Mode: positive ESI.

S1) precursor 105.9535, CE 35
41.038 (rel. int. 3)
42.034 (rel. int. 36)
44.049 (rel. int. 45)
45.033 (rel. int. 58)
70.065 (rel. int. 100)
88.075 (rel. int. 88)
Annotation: Unassigned. The spectrum may be mixed. Retention 8.8 min.

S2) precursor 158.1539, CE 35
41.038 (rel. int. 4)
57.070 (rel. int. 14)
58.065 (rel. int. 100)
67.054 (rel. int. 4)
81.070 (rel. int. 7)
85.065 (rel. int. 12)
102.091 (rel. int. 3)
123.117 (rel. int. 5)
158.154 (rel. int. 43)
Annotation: Tentatively 2,2,6,6-Tetramethyl-4-piperidinol, CC1(C)CC(O)CC(C)(C)N1 or a related isomer (C9H19NO, [M+H]+). Retention 8.8 min.
Peak assignments: 158.154 C9H20NO+ (precursor) | 123.117 C9H15+ loss of H2O + NH3 | 85.065 C5H9O+ loss of C4H11N | 81.070 C6H9+ loss of C3H11NO | 58.065 C3H8N+ loss of C6H12O | 57.070 C4H9+ loss of C5H11NO
Possible structures for C9H19NO [M+H]+ (probability): 2,2,6,6-Tetramethyl-4-piperidinol, CC1(C)CC(O)CC(C)(C)N1 (0.44) | none of these (0.56)

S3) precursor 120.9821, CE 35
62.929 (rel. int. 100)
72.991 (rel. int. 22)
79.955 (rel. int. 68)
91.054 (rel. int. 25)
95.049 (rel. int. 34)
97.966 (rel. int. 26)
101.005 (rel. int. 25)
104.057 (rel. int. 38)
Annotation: Reads as inorganic or metal-containing ion. Retention 8.8 min.

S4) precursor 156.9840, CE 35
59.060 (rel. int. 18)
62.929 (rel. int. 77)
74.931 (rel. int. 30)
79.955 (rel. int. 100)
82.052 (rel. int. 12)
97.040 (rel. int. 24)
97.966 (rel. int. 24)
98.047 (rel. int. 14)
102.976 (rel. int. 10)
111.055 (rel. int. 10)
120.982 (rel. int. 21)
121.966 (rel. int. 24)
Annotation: Reads as inorganic or metal-containing ion. Retention 8.9 min.

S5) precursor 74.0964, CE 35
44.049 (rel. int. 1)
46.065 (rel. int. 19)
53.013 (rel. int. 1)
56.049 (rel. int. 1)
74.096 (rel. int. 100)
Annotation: Ion formula C4H12N+; adduct and structure open. May be an in-source fragment. Retention 8.9 min.
Peak assignments: 74.096 C4H12N+ (precursor) | 46.065 C2H8N+ loss of C2H4 | 44.049 C2H6N+ loss of C2H6

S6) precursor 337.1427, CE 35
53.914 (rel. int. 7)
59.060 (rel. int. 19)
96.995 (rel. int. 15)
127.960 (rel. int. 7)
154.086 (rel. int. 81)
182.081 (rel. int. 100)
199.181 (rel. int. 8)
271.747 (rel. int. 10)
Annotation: Tentative composition C13H25N2O6S+. Retention 8.9 min.
Peak assignments: 199.181 C11H23N2O+ loss of C2H2O5S | 182.081 C9H12NO3+ loss of C4H13NO3S | 154.086 C8H12NO2+ loss of C5H13NO4S | 96.995 CH5O3S+ | 59.060 C2H7N2+

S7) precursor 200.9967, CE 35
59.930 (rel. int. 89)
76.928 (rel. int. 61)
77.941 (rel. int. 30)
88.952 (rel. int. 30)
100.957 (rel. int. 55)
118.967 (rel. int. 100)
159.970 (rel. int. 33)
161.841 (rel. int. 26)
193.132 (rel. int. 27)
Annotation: Reads as inorganic or metal-containing ion. Retention 8.9 min.

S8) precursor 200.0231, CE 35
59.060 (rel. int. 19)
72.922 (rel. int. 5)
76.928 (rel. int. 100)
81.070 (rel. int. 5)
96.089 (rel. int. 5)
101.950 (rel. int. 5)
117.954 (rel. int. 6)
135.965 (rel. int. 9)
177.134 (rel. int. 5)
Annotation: Reads as inorganic or metal-containing ion. Retention 9.0 min.

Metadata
Source: Homo sapiens
Acquired on: Thermo Orbitrap Fusion Lumos Tribrid
Study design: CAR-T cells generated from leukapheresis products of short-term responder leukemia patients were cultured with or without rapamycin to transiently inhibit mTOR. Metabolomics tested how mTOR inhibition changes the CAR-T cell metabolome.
Treatment: rapamycin (mTOR inhibitor)
Health: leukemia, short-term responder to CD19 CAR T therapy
Material: CAR-T cells
Method: HILIC positive mode
Sample metadata: outcome: Short term responders
Dataset: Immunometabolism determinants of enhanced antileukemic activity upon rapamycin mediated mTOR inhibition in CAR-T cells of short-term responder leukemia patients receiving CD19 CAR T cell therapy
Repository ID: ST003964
